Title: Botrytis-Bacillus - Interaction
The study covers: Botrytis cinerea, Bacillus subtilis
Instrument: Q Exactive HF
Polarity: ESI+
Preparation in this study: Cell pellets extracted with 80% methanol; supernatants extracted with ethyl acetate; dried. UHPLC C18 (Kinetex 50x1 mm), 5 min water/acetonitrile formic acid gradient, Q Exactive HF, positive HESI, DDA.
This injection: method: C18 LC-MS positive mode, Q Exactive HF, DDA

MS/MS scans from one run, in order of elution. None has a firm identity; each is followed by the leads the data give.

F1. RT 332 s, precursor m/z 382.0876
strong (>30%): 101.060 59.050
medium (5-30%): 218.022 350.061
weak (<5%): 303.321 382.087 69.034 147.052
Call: Small ions: 101.060 C5H9O2+, 59.050 C3H7O+. Candidate ion formulas, none certain: C18H21ClNO4S+ (score 0.12, explains 87%).

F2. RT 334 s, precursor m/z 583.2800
strong (>30%): 361.214 485.302 [C31H42NaO3+]
medium (5-30%): 254.127 219.947 147.042 [C7H8NaO2+] 219.922
weak (<5%): 441.315 53.921 70.066 544.366 371.770 291.180 93.071 85.110
Call: Tentative composition C31H45NaO7P+. Confidence 0.61.

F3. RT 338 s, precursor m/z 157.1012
strong (>30%): 157.101 [precursor] 142.078 [C11H10+•]
medium (5-30%): 115.964 129.070 [C10H9+] 133.975 74.938
weak (<5%): 92.948 141.070 [C11H9+] 69.071 [C5H9+] 130.031
Call: Tentative composition C12H13+. Confidence 0.57.

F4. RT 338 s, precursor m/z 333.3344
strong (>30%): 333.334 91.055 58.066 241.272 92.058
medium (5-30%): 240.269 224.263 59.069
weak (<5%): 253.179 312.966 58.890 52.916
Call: [M]+ of C23H42N; probably Benzyl-dimethyl-tetradecylammonium, CCCCCCCCCCCCCC[N+](C)(C)Cc1ccccc1 or a near isomer. Class: Benzene and substituted derivatives. The selected precursor is its M+1 isotope peak. Confidence 0.81.

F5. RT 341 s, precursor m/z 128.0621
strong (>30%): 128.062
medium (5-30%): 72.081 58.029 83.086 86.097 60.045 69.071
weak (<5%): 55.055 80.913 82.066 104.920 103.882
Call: Unassigned.

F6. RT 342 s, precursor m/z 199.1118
strong (>30%): 74.097 143.086 [C11H11+] 129.070 [C10H9+] 157.101 [C12H13+] 171.117 [C13H15+] 199.112 [precursor]
medium (5-30%): 100.076 171.081 [C12H11O+] 158.072 72.045 83.086 [C6H11+] 181.101 [C14H13+] 142.078
weak (<5%): 184.088 128.062 166.077 117.102 55.055
Call: The ion is C14H15O+. Confidence 1.00.

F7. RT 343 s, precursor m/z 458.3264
strong (>30%): 74.097 [C4H12N+]
medium (5-30%): 57.071 [C4H9+] 174.148 [C9H20NO2+]
weak (<5%): 277.924 85.978
Call: Tentative composition C28H44NO4+. Confidence 0.59.

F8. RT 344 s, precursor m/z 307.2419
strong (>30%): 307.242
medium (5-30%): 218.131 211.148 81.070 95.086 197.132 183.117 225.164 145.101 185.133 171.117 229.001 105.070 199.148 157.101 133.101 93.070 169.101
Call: Small ions: 171.117 C13H15+, 145.101 C11H13+, 133.101 C10H13+, 105.070 C8H9+, 95.086 C7H11+, 93.070 C7H9+, 81.070 C6H9+.

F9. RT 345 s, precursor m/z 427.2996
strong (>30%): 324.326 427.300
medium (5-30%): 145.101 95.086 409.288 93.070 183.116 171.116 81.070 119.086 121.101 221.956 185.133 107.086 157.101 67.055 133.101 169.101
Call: Small ions: 169.101 C13H13+, 133.101 C10H13+, 121.101 C9H13+, 119.086 C9H11+, 107.086 C8H11+, 95.086 C7H11+, 93.070 C7H9+, 81.070 C6H9+, 67.055 C5H7+.

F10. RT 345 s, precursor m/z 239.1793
strong (>30%): 239.179 [precursor] 215.937 81.070 [C6H9+]
medium (5-30%): 183.116 [C14H15+] 197.133 [C15H17+] 107.086 [C8H11+] 145.101 [C11H13+] 157.101 [C12H13+] 131.085 [C10H11+] 95.086 [C7H11+] 169.101 [C13H13+] 192.920 143.086 [C11H11+] 155.085 [C12H11+] 105.070 [C8H9+] 211.148 [C16H19+] 67.055 [C5H7+] 159.116 [C12H15+]
Call: Tentative composition C18H23+. Confidence 0.70.

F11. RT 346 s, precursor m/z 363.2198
strong (>30%): 73.029 [C3H5O2+] 105.001 [C3H5O2S+] 57.071 [C4H9+] 71.086 [C5H11+] 303.212
medium (5-30%): 85.102 [C6H13+] 93.070 [C7H9+] 55.018 [C3H3O+] 211.147 183.116 [C14H15+] 107.086 [C8H11+] 221.132 195.116 145.101 [C11H13+] 157.101 [C12H13+] 317.227 95.086 [C7H11+] 105.070 [C8H9+]
Call: Tentative composition C18H35O5S+. A better scan would help confirm this. Confidence 0.78.
Candidates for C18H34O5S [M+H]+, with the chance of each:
- CCCCCCCCCCCCOC(=O)CCS(=O)CCC(=O)O (in silico) 0.12
- none of these 0.88

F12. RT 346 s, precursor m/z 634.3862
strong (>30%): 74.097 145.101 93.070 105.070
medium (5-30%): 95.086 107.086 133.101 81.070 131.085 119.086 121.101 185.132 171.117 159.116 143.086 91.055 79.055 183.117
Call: Candidate ion formulas, none certain: C35H57NO7P+ (score 0.63, explains 96%). Top candidate: [M+H]+ of C35H56NO7P. Under C35H57NO7P+: peaks explained: 185.132 C14H17+, 183.117 C14H15+, 171.117 C13H15+, 159.116 C12H15+, 145.101 C11H13+, 143.086 C11H11+, 133.101 C10H13+, 131.085 C10H11+, 121.101 C9H13+, 119.086 C9H11+, 107.086 C8H11+, 105.070 C8H9+, 95.086 C7H11+, 93.070 C7H9+, 91.055 C7H7+, 81.070 C6H9+, 79.055 C6H7+, 74.097 C4H12N+.

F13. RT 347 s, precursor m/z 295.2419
strong (>30%): 295.242 [precursor]
medium (5-30%): 81.070 [C6H9+] 235.148 95.086 [C7H11+] 145.101 [C11H13+] 199.148 [C15H19+] 159.117 [C12H15+] 105.070 [C8H9+] 185.132 [C14H17+] 107.086 [C8H11+] 213.164 [C16H21+] 133.101 [C10H13+] 93.070 [C7H9+] 249.164 157.101 [C12H13+] 187.148 [C14H19+] 239.181 147.117 [C11H15+]
Call: Tentative composition C22H31+. Confidence 0.54.

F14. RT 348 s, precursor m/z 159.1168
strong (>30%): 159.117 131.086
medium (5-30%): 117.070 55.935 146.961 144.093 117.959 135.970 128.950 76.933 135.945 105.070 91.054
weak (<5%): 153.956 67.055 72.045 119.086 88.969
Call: Tentative composition C12H15+. A better scan would help confirm this.

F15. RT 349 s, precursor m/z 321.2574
strong (>30%): 321.257 [precursor] 81.070 [C6H9+]
medium (5-30%): 95.086 [C7H11+] 145.101 [C11H13+] 107.086 [C8H11+] 131.085 [C10H11+] 105.070 [C8H9+] 185.133 [C14H17+] 93.070 [C7H9+] 171.117 [C13H15+] 265.194 67.055 [C5H7+] 109.101 [C8H13+] 183.117 [C14H15+] 119.086 [C9H11+] 91.055 [C7H7+] 213.163 [C16H21+] 133.101 [C10H13+]
Call: Tentative composition C24H33+. Confidence 0.56.

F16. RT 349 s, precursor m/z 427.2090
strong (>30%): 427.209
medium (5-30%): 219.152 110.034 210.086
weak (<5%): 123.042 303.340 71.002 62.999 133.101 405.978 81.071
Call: Tentative composition C23H32NaO6+. A better scan would help confirm this.

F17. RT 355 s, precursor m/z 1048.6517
strong (>30%): 1048.651 [precursor]
medium (5-30%): 707.433 804.472 391.268 594.346 481.262 935.568 [C45H80N6NaO13+] 732.486 320.231 822.482 463.253 661.449
weak (<5%): 365.253 366.236 364.210 375.275 267.169 [C12H24N2NaO3+] 706.476
Call: [M+Na]+ of C51H91N7O14; a weak lead is CC(C)CCCCCCCC(O)CC(=O)NC(CCC(=O)O)C(=O)NC(CC(C)C)C(=O)NC(CC(C)C)C(=O)NC(C(=O)NC(CC(=O)O)C(=O)NC(CC(C)C)C(=O)NC(CC(C)C)C(=O)O)C(C)C or something close to it. Confidence 0.54.
Candidates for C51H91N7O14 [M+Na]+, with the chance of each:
- CC(C)CCCCCCCC(O)CC(=O)NC(CCC(=O)O)C(=O)NC(CC(C)C)C(=O)NC(CC(C)C)C(=O)NC(C(=O)NC(CC(=O)O)C(=O)NC(CC(C)C)C(=O)NC(CC(C)C)C(=O)O)C(C)C 0.54
- none of these 0.46

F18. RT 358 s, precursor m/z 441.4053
strong (>30%): 74.097 [C4H12N+]
medium (5-30%): 220.020 57.071 [C4H9+] 75.101 219.994 117.014 131.071 [C6H11O3+]
Call: Tentative composition C26H53N2O3+. Confidence 0.60.

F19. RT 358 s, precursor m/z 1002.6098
strong (>30%): 1002.608 [precursor]
medium (5-30%): 391.268 320.229 [C13H30N5O4+] 686.444 481.262 758.430 594.346 615.410 776.442 707.433 889.525 [C43H74N6NaO12+] 463.253 365.254
weak (<5%): 375.274 516.341 403.259 74.097 [C4H12N+] 873.873
Call: [M+Na]+ of C49H85N7O13; a weak lead is CC(C)CCCCCCC1CC(=O)NC(CCC(=O)O)C(=O)NC(CC(C)C)C(=O)NC(CC(C)C)C(=O)NC(C(C)C)C(=O)NC(CC(=O)O)C(=O)NC(CC(C)C)C(=O)NC(C(C)C)C(=O)O1 or something close to it. Class: Peptidomimetics. Confidence 0.53.

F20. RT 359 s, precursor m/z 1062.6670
strong (>30%): 1062.667 [precursor]
medium (5-30%): 391.268 818.489 481.263 707.431 594.347 320.231 [C16H31N3NaO2+] 949.581 746.504 463.253 836.499 675.466 365.251 [C14H33N6O5+]
weak (<5%): 218.264 118.070 576.403 267.167 366.235 [C14H32N5O6+]
Call: [M+Na]+ of C52H93N7O14; a weak lead is CC(C)CCCCCCCCC(O)CC(=O)NC(CCC(=O)O)C(=O)NC(CC(C)C)C(=O)NC(CC(C)C)C(=O)NC(C(=O)NC(CC(=O)O)C(=O)NC(CC(C)C)C(=O)NC(CC(C)C)C(=O)O)C(C)C or something close to it. Class: Carboxylic acids and derivatives. Confidence 0.51.

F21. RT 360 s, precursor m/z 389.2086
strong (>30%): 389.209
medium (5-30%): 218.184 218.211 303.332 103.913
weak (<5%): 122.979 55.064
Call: The ion is C24H30NaO3+. Another ion of the same compound would help confirm this.

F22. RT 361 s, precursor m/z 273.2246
strong (>30%): 55.055 [C4H7+] 57.071 [C4H9+] 71.086 [C5H11+]
medium (5-30%): 85.102 [C6H13+] 219.178 [C12H27OS+]
weak (<5%): 217.162 [C12H25OS+] 69.071 [C5H9+] 53.039 83.086 201.167 273.225 [precursor] 62.991
Call: C16H33OS+; most likely C16H32OS as [M+H]+. No structure assigned. Confidence 0.79.

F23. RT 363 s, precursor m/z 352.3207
strong (>30%): 95.086 [C7H11+] 81.070 [C6H9+] 67.055 [C5H7+] 109.102 [C8H13+] 335.294 [C22H39O2+] 57.071 [C4H9+] 69.070 [C5H9+] 123.117 [C9H15+]
medium (5-30%): 83.086 [C6H11+] 71.086 [C5H11+] 97.102 [C7H13+] 121.101 [C9H13+] 55.055 [C4H7+] 137.133 [C10H17+] 93.070 [C7H9+] 107.086 [C8H11+] 317.283 135.117 [C10H15+]
Call: A weak lead: FA 22:3, C22H38O2, [M+NH4]+. Confidence 0.51.

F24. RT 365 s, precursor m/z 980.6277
strong (>30%): 86.097 [C5H12N+] 72.081 [C4H10N+]
medium (5-30%): 199.181 [C11H23N2O+] 227.176 [C12H23N2O2+] 201.123 [C9H17N2O3+] 84.045 [C4H6NO+] 441.271 310.200 [C15H26N4O3+•] 229.118 [C10H17N2O4+] 102.055 [C4H8NO2+] 328.212 [C17H30NO5+] 185.165 [C10H21N2O+] 423.283 [C18H39N4O7+] 671.431 554.376 [C24H52N5O9+] 231.170 213.160 [C11H21N2O2+] 303.323 [C15H39N6+]
Call: [M+H]+ of C49H85N7O13; a weak lead is CC(C)CCCCCCC1CC(=O)NC(CCC(=O)O)C(=O)NC(CC(C)C)C(=O)NC(CC(C)C)C(=O)NC(C(C)C)C(=O)NC(CC(=O)O)C(=O)NC(CC(C)C)C(=O)NC(C(C)C)C(=O)O1 or something close to it. Class: Peptidomimetics. Confidence 0.52.
Candidates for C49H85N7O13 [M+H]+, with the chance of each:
- CC(C)CCCCCCC1CC(=O)NC(CCC(=O)O)C(=O)NC(CC(C)C)C(=O)NC(CC(C)C)C(=O)NC(C(C)C)C(=O)NC(CC(=O)O)C(=O)NC(CC(C)C)C(=O)NC(C(C)C)C(=O)O1 0.24
- CCCCCCCCCC1CC(=O)NC(CCC(=O)O)C(=O)NC(CC(C)C)C(=O)NC(CC(C)C)C(=O)NC(C(C)C)C(=O)NC(CC(=O)O)C(=O)NC(CC(C)C)C(=O)NC(C(C)C)C(=O)O1 (in silico) 0.03
- none of these 0.73

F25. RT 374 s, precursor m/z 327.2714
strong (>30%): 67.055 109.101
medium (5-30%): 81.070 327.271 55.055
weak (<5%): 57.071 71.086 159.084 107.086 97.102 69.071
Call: Small ions: 109.101 C8H13+, 81.070 C6H9+, 67.055 C5H7+. Candidate ion formulas, none certain: C20H39OS+ (score 0.35, explains 82%).
